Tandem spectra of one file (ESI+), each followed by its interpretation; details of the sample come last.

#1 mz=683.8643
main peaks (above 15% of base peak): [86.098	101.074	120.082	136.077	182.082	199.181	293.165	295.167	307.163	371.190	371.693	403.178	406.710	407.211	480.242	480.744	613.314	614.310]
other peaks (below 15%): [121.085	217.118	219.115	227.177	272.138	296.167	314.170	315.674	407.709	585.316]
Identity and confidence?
Low-mass fragments fit 136.077 C8H10NO+, 120.082 C8H10N+. Often a marker: 136.077 (tyrosine immonium), 120.082 (phenylalanine immonium); isomers are possible. Eluted at 285 s.

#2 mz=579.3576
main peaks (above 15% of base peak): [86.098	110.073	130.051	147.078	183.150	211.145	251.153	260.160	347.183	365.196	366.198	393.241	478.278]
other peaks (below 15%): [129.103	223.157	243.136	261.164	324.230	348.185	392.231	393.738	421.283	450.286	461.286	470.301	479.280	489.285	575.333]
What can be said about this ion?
Low-mass fragments fit 130.051 C5H8NO3+, 86.098 C5H12N+. Often a marker: 86.098 (leucine or isoleucine immonium); isomers are possible. Eluted at 286 s.

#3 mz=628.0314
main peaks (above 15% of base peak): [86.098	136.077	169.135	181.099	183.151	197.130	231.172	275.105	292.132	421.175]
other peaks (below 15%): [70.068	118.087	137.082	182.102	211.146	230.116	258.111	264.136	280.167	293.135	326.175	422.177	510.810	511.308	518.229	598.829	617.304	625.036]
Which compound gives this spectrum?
Low-mass fragments fit 136.077 C8H10NO+, 118.087 C5H12NO2+, 86.098 C5H12N+. Often a marker: 136.077 (tyrosine immonium), 86.098 (leucine or isoleucine immonium); isomers are possible. Eluted at 292 s.

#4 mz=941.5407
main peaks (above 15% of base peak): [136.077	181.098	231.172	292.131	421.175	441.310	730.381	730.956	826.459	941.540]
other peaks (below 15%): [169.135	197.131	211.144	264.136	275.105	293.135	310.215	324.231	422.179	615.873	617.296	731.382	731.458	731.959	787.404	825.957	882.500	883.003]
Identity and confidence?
Low-mass fragments fit 169.135 C9H17N2O+, 136.077 C8H10NO+. Often a marker: 136.077 (tyrosine immonium); isomers are possible. Eluted at 292 s.

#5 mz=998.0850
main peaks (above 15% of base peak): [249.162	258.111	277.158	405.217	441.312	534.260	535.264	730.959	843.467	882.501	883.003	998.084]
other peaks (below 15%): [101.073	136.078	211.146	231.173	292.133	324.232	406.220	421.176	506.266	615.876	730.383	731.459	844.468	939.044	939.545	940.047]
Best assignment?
Low-mass fragments fit 136.078 C8H10NO+. Often a marker: 136.078 (tyrosine immonium); isomers are possible. Eluted at 297 s.

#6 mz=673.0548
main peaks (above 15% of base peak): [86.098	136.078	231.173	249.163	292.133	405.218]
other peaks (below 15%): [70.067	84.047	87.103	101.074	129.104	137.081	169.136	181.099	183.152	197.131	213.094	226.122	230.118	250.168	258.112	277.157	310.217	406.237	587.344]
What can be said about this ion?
Low-mass fragments fit 129.104 C6H13N2O+, 86.098 C5H12N+. Often a marker: 86.098 (leucine or isoleucine immonium); isomers are possible. Eluted at 298 s.

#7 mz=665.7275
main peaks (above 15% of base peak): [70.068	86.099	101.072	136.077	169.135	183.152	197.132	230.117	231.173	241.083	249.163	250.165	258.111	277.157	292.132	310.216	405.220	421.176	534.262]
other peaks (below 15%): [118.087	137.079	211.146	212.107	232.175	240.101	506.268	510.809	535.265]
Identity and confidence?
Low-mass fragments fit 169.135 C9H17N2O+, 136.077 C8H10NO+, 118.087 C5H12NO2+, 101.072 C4H9N2O+. Often a marker: 136.077 (tyrosine immonium); isomers are possible. Eluted at 298 s.

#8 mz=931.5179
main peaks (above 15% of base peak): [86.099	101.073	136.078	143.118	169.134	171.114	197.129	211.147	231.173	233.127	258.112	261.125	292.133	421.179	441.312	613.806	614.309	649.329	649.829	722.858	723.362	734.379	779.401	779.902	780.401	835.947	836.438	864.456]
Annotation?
Tentative composition C47H77O18+. The selected precursor is its M+2 isotope peak. Eluted at 320 s.

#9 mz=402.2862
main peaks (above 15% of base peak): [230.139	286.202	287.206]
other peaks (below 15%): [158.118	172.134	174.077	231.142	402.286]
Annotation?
[M+H]+ of C21H39NO6; best candidate, uncertain: butyl 3-[bis(3-butoxy-3-oxopropyl)amino]propanoate, CCCCOC(=O)CCN(CCC(=O)OCCCC)CCC(=O)OCCCC. Confidence 0.54. Eluted at 375 s.
Ranked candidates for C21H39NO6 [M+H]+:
butyl 3-[bis(3-butoxy-3-oxopropyl)amino]propanoate, CCCCOC(=O)CCN(CCC(=O)OCCCC)CCC(=O)OCCCC: 0.54
CC(C)COC(=O)CCN(CCC(=O)OCC(C)C)CCC(=O)OCC(C)C: 0.09
not listed: 0.37

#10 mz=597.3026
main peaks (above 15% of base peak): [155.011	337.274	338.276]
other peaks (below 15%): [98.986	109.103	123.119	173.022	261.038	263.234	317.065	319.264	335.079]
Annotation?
Tentatively the lipid LPI 18:2 (C27H49O12P, [M+H]+). Confidence 0.66. Eluted at 393 s.

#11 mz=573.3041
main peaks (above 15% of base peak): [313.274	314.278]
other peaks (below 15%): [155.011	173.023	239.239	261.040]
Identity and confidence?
Likely the lipid LPI 16:0 (C25H49O12P, [M+H]+). Confidence 0.90. Eluted at 404 s.

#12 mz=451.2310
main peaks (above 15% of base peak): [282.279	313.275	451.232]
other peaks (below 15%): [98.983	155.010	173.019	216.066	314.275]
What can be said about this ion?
Ion formula C22H36NaO8+; adduct and structure open. Another ion of the same compound would help confirm this. Some main peaks are unassigned, so the spectrum may be mixed. Eluted at 417 s.

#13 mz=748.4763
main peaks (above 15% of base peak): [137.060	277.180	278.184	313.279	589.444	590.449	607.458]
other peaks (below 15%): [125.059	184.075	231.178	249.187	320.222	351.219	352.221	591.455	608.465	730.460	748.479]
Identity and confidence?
Precursor loses C2H8NO4P to 607.458. Tentative composition C38H71NO11P+. Confidence 0.59. Eluted at 500 s.

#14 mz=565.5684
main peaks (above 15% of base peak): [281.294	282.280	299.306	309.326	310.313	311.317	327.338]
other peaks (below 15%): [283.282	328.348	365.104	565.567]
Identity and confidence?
Fragments: 327.338 C20H43N2O+, 310.313 C20H40NO+, 282.280 C18H36NO+. [M+H]+ of C36H72N2O2; a weak lead is N-[2-(hexadecanoylamino)ethyl]octadecanamide, CCCCCCCCCCCCCCCCCC(=O)NCCNC(=O)CCCCCCCCCCCCCCC or something close to it. Likely class: Fatty Acyls. Confidence 0.52. Eluted at 542 s.
Ranked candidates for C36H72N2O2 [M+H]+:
N-[2-(hexadecanoylamino)ethyl]octadecanamide, CCCCCCCCCCCCCCCCCC(=O)NCCNC(=O)CCCCCCCCCCCCCCC: 0.43
not listed: 0.57

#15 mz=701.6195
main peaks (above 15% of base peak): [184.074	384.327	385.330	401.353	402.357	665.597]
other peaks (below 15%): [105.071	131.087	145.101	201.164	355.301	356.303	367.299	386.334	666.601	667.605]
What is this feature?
Tentative composition C44H81N2O4+. Likely class: Fatty Acyls. Confidence 0.67. Eluted at 573 s.
Ranked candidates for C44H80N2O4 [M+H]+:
CCCCCCC(O)CCCCCCCCCCC(=O)NCc1cccc(CNC(=O)CCCCCCCCCCC(O)CCCCCC)c1: 0.28
CCCCCCC(O)CCCCCCCCCCC(=O)NCc1ccc(CNC(=O)CCCCCCCCCCC(O)CCCCCC)cc1: 0.17
CCCCCCCC(O)CCCCCCCCCC(=O)NCc1cccc(CNC(=O)CCCCCCCCCC(O)CCCCCCC)c1: 0.03
not listed: 0.52

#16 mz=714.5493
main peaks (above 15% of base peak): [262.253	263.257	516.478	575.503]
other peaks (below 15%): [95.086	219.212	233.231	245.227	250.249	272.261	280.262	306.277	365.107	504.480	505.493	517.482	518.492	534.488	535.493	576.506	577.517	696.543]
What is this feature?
Precursor loses C6H12O6 to 534.488. Tentatively the lipid HexCer 34:2;O3 (C40H75NO9, [M+H]+). Confidence 0.54. Eluted at 594 s.

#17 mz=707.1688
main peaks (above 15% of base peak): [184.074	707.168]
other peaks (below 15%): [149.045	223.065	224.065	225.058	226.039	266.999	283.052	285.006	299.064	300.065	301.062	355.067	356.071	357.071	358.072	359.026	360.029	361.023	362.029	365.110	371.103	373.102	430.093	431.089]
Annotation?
Likely siloxane background ion. A better scan would help confirm this. Confidence 0.93. Eluted at 600 s.

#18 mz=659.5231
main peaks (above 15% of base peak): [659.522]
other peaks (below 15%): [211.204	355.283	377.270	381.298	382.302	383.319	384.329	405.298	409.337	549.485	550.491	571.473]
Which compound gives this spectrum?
Ion formula C39H72NaO6+; adduct and structure open. A better scan would help confirm this. Eluted at 640 s.

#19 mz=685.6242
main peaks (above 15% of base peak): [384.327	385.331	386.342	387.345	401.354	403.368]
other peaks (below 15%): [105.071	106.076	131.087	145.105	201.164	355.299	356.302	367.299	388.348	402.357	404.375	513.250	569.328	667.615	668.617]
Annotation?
Precursor loses H2O to 667.615. Tentative composition C44H81N2O3+. Confidence 0.59. Eluted at 664 s.
Ranked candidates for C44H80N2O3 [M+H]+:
CCCCCCCCCCCCCCCCCC(=O)NCc1cccc(CNC(=O)CCCCCCCCCCC(O)CCCCCC)c1: 0.26
not listed: 0.74

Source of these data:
Source given for the study: food metagenome
Instrument: maXis
Study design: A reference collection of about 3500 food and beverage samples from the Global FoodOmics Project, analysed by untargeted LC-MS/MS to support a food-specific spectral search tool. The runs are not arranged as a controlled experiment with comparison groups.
Extract: ethanol
Material: food and beverage
Method: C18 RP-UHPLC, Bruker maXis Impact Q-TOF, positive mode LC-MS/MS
Study: Global Foodomics dataset 3500
Repository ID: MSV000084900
